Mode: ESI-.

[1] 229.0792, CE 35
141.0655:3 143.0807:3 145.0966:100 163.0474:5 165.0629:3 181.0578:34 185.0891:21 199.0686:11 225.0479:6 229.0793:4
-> Precursor loses CH2O to 199.0686, CO2 to 185.0891. Formula: undetermined. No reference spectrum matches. RT = 12.0 min

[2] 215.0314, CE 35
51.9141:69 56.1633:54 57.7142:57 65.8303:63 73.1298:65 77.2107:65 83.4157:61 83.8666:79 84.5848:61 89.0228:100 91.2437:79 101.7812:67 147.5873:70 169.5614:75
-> Best ion formula, uncertain: C5H12O7P-. Some main peaks are unassigned, so the spectrum may be mixed. RT = 7.1 min

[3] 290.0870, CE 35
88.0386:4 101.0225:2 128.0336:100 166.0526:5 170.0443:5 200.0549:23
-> Best ion formula, uncertain: C11H16NO8-. This spectrum alone may not be enough to confirm it. RT = 6.3 min

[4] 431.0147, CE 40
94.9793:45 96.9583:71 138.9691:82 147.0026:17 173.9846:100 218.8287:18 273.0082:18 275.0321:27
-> Likely inorganic or metal-containing ion. RT = 10.3 min

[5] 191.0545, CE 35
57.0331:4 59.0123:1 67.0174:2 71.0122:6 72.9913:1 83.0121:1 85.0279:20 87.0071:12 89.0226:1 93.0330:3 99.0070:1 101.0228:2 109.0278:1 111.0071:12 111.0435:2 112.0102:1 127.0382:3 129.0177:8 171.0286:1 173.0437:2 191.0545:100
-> Best ion formula, uncertain: C7H11O6-. This spectrum alone may not be enough to confirm it. RT = 6.5 min

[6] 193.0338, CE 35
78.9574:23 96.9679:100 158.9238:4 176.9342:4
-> Likely inorganic or metal-containing ion. RT = 9.1 min

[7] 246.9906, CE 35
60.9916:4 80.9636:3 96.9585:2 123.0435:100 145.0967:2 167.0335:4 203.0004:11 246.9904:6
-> Best ion formula, uncertain: C8H7O7S-. This spectrum alone may not be enough to confirm it. Some main peaks are unassigned, so the spectrum may be mixed. RT = 11.8 min

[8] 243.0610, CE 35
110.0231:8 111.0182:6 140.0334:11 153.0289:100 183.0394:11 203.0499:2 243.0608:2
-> Composition C9H11N2O6-; not identified further. RT = 6.1 min

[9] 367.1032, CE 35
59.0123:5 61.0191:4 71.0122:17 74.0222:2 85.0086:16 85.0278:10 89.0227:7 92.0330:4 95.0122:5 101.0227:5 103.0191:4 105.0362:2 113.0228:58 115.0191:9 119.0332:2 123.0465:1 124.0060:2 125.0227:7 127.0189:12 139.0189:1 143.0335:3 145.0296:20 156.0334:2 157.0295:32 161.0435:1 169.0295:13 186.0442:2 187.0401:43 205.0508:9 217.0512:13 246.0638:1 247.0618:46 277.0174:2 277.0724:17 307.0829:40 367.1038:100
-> Precursor loses C2H4O2 to 307.0829, C6H10O5 to 205.0508, C6H12O6 to 187.0401. Ranked ion formulas (unconfirmed): C18H15N4O5-, score 0.30. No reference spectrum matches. RT = 7.6 min

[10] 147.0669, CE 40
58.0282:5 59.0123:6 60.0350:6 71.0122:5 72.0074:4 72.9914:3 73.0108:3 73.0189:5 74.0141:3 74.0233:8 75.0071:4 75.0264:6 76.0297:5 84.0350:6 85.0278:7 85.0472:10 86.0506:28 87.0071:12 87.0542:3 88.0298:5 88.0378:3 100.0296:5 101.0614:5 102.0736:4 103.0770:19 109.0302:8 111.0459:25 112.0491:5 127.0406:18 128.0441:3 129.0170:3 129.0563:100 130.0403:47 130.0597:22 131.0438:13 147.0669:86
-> Precursor loses NH3 to 130.0403, H2O to 129.0563, 2 H2O to 111.0459, CO2 to 103.0770. Fragments with one fitting formula: 130.0403 C7H4N3-, 129.0563 C6H9O3-, 103.0770 C5H11O2-, 101.0614 C5H9O2-. Formula: undetermined. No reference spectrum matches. RT = 7.3 min

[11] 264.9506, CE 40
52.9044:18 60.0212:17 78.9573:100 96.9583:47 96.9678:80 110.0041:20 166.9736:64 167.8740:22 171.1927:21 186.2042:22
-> C3H7O10P2-; most likely C3H8O10P2 as [M-H]-. No structure assigned. Some main peaks are unassigned, so the spectrum may be mixed. The spectrum may be mixed. RT = 13.2 min

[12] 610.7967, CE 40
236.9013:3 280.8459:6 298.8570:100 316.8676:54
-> Likely inorganic or metal-containing ion. RT = 9.0 min

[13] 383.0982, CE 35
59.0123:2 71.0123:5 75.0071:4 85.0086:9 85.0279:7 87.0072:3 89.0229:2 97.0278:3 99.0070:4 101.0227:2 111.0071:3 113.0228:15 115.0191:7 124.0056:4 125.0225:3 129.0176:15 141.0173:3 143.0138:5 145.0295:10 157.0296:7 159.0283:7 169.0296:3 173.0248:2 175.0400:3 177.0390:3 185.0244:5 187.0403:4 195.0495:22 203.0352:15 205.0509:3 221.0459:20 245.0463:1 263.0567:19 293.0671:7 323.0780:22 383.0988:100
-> Precursor loses C2H4O2 to 323.0780, C6H10O5 to 221.0459, C6H12O6 to 203.0352. Ranked ion formulas (unconfirmed): C18H15N4O6-, score 0.36. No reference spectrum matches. RT = 7.6 min

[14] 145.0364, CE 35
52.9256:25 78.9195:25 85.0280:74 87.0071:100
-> Best ion formula, uncertain: C3H5N4O3-. RT = 10.5 min.
Structure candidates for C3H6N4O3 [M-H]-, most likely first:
  Triuret, NC(=O)NC(=O)NC(N)=O, p=0.39
  other, p=0.61

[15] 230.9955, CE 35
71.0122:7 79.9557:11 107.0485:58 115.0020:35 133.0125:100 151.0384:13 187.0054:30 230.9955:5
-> Best ion formula, uncertain: C8H7O6S-. This spectrum alone may not be enough to confirm it. Some main peaks are unassigned, so the spectrum may be mixed. RT = 9.2 min

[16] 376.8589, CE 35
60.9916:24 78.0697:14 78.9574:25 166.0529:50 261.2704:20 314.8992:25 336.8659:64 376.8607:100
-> Likely inorganic or metal-containing ion. RT = 15.6 min

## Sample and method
Organism or sample type: Mus musculus
MS platform: Thermo Q Exactive Orbitrap
Material: maternal serum
Treatment: 13C-glucose infusion of dam for 3 hours
Genotype: Akita diabetic dam
Time: embryonic day 18
Health: diabetic pregnancy (hyperglycemic)
This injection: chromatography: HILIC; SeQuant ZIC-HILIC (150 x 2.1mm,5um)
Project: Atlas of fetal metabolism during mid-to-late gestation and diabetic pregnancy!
